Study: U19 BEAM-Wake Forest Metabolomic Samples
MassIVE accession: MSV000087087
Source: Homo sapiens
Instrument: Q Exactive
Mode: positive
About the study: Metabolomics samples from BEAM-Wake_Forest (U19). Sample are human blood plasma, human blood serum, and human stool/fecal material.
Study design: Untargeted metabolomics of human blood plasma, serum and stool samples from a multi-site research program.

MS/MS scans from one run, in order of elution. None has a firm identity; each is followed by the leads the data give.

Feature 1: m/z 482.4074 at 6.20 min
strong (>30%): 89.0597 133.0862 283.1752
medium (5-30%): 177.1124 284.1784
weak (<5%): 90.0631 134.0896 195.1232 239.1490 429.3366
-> Likely formula C25H52O7 ([M+NH4]+, ion C25H56NO7+). Class: Organooxygen compounds. Confidence 0.87.
Annotated peaks: 283.1752 C12H27O7+ (loss of C13H29N)
Candidates for C25H52O7 [M+NH4]+, with the chance of each: 0.27 CCCCCCCCCCCCCOCCOCCOCCOCCOCCOCCO; 0.08 CCCCCCCCCCCC(C)OCCOCCOCCOCCOCCOCCO (in silico); 0.65 not listed

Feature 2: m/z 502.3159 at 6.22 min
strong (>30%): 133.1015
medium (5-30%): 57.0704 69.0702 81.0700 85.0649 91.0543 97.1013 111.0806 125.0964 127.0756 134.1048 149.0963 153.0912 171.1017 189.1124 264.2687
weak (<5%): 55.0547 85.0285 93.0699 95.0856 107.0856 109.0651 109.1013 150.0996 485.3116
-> Likely CCCc1ccc(C2OC(C(O)CO)C3OC(c4ccc(CCC)cc4)OC(CCC)C3O2)cc1 (C29H40O6, [M+NH4]+). Class: Benzene and substituted derivatives. Confidence 0.80.
Annotated peaks: 264.2687 C18H34N+; 189.1124 C9H17O4+; 171.1017 C9H15O3+; 153.0912 C9H13O2+; 149.0963 C10H13O+; 133.1015 C10H13+; 127.0756 C7H11O2+; 125.0964 C8H13O+; 111.0806 C7H11O+; 109.0651 C7H9O+; 97.1013 C7H13+; 91.0543 C7H7+ benzyl/tropylium; 85.0649 C5H9O+; 81.0700 C6H9+; 69.0702 C5H9+; 57.0704 C4H9+
Candidates for C29H40O6 [M+NH4]+, with the chance of each: 0.80 CCCc1ccc(C2OC(C(O)CO)C3OC(c4ccc(CCC)cc4)OC(CCC)C3O2)cc1; 0.20 not listed

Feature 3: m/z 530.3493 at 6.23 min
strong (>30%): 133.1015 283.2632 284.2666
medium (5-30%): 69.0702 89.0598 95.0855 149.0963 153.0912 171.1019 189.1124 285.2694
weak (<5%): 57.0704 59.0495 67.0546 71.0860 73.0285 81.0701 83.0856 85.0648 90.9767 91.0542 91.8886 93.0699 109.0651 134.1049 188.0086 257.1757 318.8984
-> Best ion formula, uncertain: C31H48NO6+. A better scan would help confirm this. Confidence 0.80.
Annotated peaks: 283.2632 C18H35O2+; 189.1124 C9H17O4+; 171.1019 C9H15O3+; 153.0912 C9H13O2+; 149.0963 C10H13O+; 133.1015 C10H13+; 95.0855 C7H11+; 93.0699 C7H9+; 81.0701 C6H9+; 69.0702 C5H9+

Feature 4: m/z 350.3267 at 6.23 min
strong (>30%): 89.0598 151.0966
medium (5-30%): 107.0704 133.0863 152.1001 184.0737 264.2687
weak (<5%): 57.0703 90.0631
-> [M+NH4]+ of C19H40O4; a weak lead is 2-[2-(2-tridecoxyethoxy)ethoxy]ethanol, CCCCCCCCCCCCCOCCOCCOCCO or something close to it. Class: Organooxygen compounds. Confidence 0.50.
Annotated peaks: 264.2687 C18H34N+ (loss of CH10O4); 151.0966 C6H15O4+ (loss of C13H29N); 107.0704 C4H11O3+
Candidates for C19H40O4 [M+NH4]+, with the chance of each: 0.50 2-[2-(2-tridecoxyethoxy)ethoxy]ethanol, CCCCCCCCCCCCCOCCOCCOCCO; 0.09 2-[2-(2-tridecan-2-yloxyethoxy)ethoxy]ethanol, CCCCCCCCCCCC(C)OCCOCCOCCO; 0.41 not listed

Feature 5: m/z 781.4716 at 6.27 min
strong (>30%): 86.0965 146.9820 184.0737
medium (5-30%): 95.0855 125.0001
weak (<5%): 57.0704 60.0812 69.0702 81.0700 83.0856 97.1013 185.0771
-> Fragments with one fitting formula: 95.0855 C7H11+, 86.0965 C5H12N+. Formula: undetermined. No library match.

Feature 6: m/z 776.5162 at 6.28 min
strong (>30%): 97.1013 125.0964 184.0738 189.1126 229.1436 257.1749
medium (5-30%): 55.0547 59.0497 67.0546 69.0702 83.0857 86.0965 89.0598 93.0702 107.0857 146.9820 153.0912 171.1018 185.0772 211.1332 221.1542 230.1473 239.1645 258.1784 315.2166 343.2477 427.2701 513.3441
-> Fragments with one fitting formula: 171.1018 C9H15O3+, 153.0912 C9H13O2+, 125.0964 C8H13O+, 107.0857 C8H11+, 97.1013 C7H13+, 93.0702 C7H9+, 89.0598 C4H9O2+, 86.0965 C5H12N+, 83.0857 C6H11+, 69.0702 C5H9+, 67.0546 C5H7+, 55.0547 C4H7+. Formula: undetermined. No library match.

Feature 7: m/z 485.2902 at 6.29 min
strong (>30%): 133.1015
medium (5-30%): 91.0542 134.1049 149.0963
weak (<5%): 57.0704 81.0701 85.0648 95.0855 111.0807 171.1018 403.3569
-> Likely CCCc1ccc(C2OC(C(O)CO)C3OC(c4ccc(CCC)cc4)OC(CCC)C3O2)cc1 (C29H40O6, [M+H]+). Class: Benzene and substituted derivatives. Confidence 0.73.
Annotated peaks: 149.0963 C10H13O+; 133.1015 C10H13+; 91.0542 C7H7+ benzyl/tropylium
Candidates for C29H40O6 [M+H]+, with the chance of each: 0.73 CCCc1ccc(C2OC(C(O)CO)C3OC(c4ccc(CCC)cc4)OC(CCC)C3O2)cc1; 0.27 not listed

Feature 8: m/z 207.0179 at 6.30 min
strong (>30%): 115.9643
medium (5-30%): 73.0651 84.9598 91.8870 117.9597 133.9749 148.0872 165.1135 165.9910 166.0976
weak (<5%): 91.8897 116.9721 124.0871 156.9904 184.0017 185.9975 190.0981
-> Likely inorganic or metal-containing ion. A better scan would help confirm this. Confidence 0.78.

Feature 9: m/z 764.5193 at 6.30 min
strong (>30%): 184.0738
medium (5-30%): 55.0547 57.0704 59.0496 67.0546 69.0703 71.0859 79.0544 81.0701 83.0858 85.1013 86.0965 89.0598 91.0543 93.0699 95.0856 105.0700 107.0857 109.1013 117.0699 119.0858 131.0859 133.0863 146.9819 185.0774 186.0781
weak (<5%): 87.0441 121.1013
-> Best ion formula, uncertain: C41H76NNaO8P+. This ion alone may not settle the call. Confidence 0.52.
Annotated peaks: 146.9819 C2H5NaO4P+; 131.0859 C10H11+; 121.1013 C9H13+; 119.0858 C9H11+; 117.0699 C9H9+; 109.1013 C8H13+; 107.0857 C8H11+; 105.0700 C8H9+; 95.0856 C7H11+; 93.0699 C7H9+; 91.0543 C7H7+; 87.0441 C4H7O2+; 86.0965 C5H12N+; 85.1013 C6H13+; 83.0858 C6H11+; 81.0701 C6H9+; 79.0544 C6H7+; 71.0859 C5H11+; 69.0703 C5H9+; 67.0546 C5H7+; 59.0496 C3H7O+; 57.0704 C4H9+; 55.0547 C4H7+

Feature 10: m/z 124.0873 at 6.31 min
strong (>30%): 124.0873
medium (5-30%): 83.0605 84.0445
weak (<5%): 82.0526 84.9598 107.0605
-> The ion is C6H10N3+.

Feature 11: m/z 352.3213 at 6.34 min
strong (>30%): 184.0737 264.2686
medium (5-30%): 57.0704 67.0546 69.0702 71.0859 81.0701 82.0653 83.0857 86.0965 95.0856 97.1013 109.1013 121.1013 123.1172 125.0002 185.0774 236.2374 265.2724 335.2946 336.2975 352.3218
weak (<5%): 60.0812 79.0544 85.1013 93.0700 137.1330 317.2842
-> Losses from the precursor: NH3 to 335.2946. Fragments with one fitting formula: 123.1172 C9H15+, 121.1013 C9H13+, 109.1013 C8H13+, 97.1013 C7H13+, 95.0856 C7H11+, 86.0965 C5H12N+, 83.0857 C6H11+, 82.0653 C5H8N+, 81.0701 C6H9+, 71.0859 C5H11+, 69.0702 C5H9+, 67.0546 C5H7+, 57.0704 C4H9+. Formula: undetermined. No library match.

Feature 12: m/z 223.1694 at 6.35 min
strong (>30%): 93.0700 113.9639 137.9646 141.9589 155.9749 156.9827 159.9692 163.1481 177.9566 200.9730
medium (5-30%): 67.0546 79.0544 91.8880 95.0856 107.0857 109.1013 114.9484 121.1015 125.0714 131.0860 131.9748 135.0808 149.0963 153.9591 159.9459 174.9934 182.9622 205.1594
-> Likely formula C14H22O2 ([M+H]+, ion C14H23O2+). Some main peaks are unassigned, so the spectrum may be mixed.

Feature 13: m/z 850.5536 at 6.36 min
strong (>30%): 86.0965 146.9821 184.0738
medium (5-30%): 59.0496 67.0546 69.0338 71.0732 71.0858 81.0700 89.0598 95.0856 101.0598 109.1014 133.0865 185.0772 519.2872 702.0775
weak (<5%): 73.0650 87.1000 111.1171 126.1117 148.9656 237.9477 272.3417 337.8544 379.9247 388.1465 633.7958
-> Fragments with one fitting formula: 133.0865 C6H13O3+, 109.1014 C8H13+, 101.0598 C5H9O2+, 95.0856 C7H11+, 89.0598 C4H9O2+, 86.0965 C5H12N+, 81.0700 C6H9+, 71.0858 C5H11+, 69.0338 C4H5O+, 67.0546 C5H7+, 59.0496 C3H7O+. Formula: undetermined. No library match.

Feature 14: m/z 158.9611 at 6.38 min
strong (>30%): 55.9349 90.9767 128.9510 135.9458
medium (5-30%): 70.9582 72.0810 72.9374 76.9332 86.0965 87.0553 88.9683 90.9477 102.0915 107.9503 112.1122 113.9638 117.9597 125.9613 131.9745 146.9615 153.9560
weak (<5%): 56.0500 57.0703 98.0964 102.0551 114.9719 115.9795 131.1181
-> Likely inorganic or metal-containing ion. Confidence 0.80.

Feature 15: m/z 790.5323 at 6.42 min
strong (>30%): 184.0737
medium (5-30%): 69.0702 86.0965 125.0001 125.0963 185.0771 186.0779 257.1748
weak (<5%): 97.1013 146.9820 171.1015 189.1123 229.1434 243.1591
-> Fragments with one fitting formula: 125.0963 C8H13O+, 86.0965 C5H12N+, 69.0702 C5H9+. Formula: undetermined. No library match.
